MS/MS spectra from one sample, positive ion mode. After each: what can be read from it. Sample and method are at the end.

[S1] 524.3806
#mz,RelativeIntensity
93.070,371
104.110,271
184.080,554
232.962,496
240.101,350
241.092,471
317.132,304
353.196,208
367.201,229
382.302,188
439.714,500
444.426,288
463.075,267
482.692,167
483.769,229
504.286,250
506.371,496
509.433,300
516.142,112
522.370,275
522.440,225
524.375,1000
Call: Precursor loses H2O to 506.371, SO3 to 444.426. Observed at 7.6 min.

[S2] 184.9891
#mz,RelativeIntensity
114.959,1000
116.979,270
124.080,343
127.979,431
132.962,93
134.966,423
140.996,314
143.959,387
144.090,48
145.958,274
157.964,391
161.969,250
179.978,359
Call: Reads as inorganic or metal-containing ion. A better scan would help confirm this. Observed at 7.6 min.

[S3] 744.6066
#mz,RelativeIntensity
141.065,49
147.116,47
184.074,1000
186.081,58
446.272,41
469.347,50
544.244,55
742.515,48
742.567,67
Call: Likely formula C41H79N2O6P ([M+NH4]+, ion C41H83N3O6P+). Observed at 7.7 min.
Fragment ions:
- m/z 446.272 C22H41NO6P+
- m/z 141.065 C6H9N2O2+

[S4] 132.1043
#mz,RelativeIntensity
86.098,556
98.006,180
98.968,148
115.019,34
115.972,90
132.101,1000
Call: Ion formula probably C6H14NO2+. Observed at 8.0 min.
Fragment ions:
- m/z 132.101 C6H14NO2+ precursor
- m/z 86.098 C5H12N+
Chance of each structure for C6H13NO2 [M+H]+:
- Leucine, CC(C)CC(N)C(=O)O (0.27)
- none of these (0.73)

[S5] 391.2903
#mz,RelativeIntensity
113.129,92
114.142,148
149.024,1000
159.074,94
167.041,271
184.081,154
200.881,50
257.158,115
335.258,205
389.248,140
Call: Likely formula C24H38O4 ([M+H]+, ion C24H39O4+). Likely class: Benzene and substituted derivatives. Observed at 8.1 min.
Fragment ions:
- m/z 335.258 C21H35O3+
- m/z 149.024 C8H5O3+

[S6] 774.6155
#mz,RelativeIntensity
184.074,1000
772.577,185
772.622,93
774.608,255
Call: Ion formula probably C42H85N3O7P+. Observed at 8.1 min.

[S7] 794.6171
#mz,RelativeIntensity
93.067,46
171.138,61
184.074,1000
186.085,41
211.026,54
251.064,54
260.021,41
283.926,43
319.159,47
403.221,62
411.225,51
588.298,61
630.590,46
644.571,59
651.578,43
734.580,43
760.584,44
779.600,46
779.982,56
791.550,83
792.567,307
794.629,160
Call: A weak lead: PC O-38:5, C46H84NO7P, [M+H]+. A better scan would help confirm this. Observed at 8.1 min.
Fragment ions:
- m/z 734.580 C44H81NO5P+
- m/z 184.074 C5H15NO4P+
- m/z 171.138 C10H19O2+

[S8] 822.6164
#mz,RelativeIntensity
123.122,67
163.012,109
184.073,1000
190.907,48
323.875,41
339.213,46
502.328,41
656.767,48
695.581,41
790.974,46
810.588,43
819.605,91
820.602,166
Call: Ion formula probably C47H85NO8P+. Observed at 8.2 min.
Fragment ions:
- m/z 502.328 C26H49NO6P+
- m/z 184.073 C5H15NO4P+

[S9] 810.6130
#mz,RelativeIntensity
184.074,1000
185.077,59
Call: Ion formula probably C46H85NO8P+. Observed at 8.2 min.
Fragment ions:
- m/z 184.074 C5H15NO4P+

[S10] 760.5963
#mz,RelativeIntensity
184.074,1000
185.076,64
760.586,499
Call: Likely formula C42H82NO8P ([M+H]+, ion C42H83NO8P+). Observed at 8.4 min.
Fragment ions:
- m/z 760.586 C42H83NO8P+ precursor
- m/z 184.074 C5H15NO4P+

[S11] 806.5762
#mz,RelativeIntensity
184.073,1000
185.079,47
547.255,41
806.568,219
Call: Likely formula C46H80NO8P ([M+H]+, ion C46H81NO8P+). Likely class: Glycerophospholipids. Observed at 8.5 min.
Fragment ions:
- m/z 806.568 C46H81NO8P+ precursor
- m/z 184.073 C5H15NO4P+

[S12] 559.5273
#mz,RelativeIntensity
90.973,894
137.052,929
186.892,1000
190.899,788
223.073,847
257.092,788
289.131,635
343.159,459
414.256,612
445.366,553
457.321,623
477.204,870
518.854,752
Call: Composition C34H68N2NaO2+; not identified further. This ion alone may not settle the call. Observed at 8.5 min.

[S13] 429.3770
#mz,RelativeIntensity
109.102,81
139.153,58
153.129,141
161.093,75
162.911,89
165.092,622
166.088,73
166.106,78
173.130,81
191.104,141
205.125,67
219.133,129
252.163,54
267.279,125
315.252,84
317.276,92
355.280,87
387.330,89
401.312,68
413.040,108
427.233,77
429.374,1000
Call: Ion formula probably C29H49O2+. Observed at 8.7 min.

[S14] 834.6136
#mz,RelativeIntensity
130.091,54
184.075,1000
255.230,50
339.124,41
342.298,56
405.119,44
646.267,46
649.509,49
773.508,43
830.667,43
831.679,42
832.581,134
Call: Ion formula probably C48H85NO8P+. Observed at 8.8 min.
Fragment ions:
- m/z 342.298 C20H40NO3+

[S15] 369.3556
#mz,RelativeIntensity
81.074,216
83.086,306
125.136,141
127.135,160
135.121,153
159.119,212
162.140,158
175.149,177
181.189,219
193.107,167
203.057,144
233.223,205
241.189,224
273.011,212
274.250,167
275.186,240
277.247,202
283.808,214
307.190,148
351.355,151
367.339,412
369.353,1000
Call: Small ions: 83.086 C6H11+. Observed at 8.9 min.

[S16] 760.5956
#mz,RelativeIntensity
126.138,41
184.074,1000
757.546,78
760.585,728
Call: A weak lead: PC 34:1, C42H82NO8P, [M+H]+. Observed at 9.1 min.
Fragment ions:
- m/z 760.585 C42H83NO8P+ precursor
- m/z 184.074 C5H15NO4P+

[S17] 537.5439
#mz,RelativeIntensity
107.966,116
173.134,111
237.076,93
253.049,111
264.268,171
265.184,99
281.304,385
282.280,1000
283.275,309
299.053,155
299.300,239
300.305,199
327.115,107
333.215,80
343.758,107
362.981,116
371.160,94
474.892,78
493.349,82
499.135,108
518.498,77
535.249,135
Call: Tentatively N-[2-(hexadecanoylamino)ethyl]hexadecanamide, CCCCCCCCCCCCCCCC(=O)NCCNC(=O)CCCCCCCCCCCCCCC or a related isomer (C34H68N2O2, [M+H]+). A better scan would help confirm this. Observed at 9.1 min.
Fragment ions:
- m/z 283.275 C17H35N2O+
- m/z 282.280 C18H36NO+
- m/z 264.268 C18H34N+
- m/z 173.134 C13H17+
Chance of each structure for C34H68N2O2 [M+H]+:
- N-[2-(hexadecanoylamino)ethyl]hexadecanamide, CCCCCCCCCCCCCCCC(=O)NCCNC(=O)CCCCCCCCCCCCCCC (0.70)
- none of these (0.30)

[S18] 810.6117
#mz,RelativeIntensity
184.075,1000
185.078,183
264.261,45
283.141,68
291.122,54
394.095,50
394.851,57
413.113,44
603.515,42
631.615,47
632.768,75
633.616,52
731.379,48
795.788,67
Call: Ion formula probably C46H85NO8P+. Observed at 9.2 min.
Fragment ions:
- m/z 603.515 C35H72O5P+

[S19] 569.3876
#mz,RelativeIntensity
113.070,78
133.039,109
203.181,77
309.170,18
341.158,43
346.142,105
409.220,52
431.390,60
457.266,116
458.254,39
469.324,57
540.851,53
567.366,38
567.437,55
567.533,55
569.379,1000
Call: Composition C33H54NaO6+; not identified further. This ion alone may not settle the call. Observed at 9.3 min.

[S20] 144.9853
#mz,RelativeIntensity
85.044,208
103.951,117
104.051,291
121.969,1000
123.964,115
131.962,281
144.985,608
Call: Ion formula probably C5H2N2NaS+. A better scan would help confirm this. Some main peaks are unassigned, so the spectrum may be mixed. Observed at 9.4 min.

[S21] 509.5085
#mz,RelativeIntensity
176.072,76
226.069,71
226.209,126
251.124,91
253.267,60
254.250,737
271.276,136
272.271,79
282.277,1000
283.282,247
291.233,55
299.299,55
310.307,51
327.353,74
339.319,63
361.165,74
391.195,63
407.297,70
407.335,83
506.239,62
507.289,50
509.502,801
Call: Likely formula C32H64N2O2 ([M+H]+, ion C32H65N2O2+). Observed at 9.6 min.
Fragment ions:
- m/z 509.502 C32H65N2O2+ precursor
- m/z 299.299 C19H39O2+
- m/z 282.277 C18H36NO+
- m/z 271.276 C16H35N2O+
- m/z 254.250 C16H32NO+
- m/z 253.267 C16H33N2+
Chance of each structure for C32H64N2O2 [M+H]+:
- N-[2-(tetradecanoylamino)ethyl]hexadecanamide, CCCCCCCCCCCCCCCC(=O)NCCNC(=O)CCCCCCCCCCCCC (0.46)
- none of these (0.54)

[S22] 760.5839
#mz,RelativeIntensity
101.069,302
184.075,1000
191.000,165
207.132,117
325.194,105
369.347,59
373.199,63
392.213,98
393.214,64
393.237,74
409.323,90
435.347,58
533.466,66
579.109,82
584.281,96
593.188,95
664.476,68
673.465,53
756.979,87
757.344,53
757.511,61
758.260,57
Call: A weak lead: PC 34:1, C42H82NO8P, [M+H]+. Observed at 9.7 min.
Fragment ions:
- m/z 435.347 C27H47O4+

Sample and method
Species: Homo sapiens
Acquired on: maXis
Study design: Cultures of human cells and their media were analysed by LC-MS on a maXis instrument.
Preparation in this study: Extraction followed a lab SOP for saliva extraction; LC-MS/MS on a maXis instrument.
Sample metadata: material: cell culture; method: maXis
Project: Human cell cultures
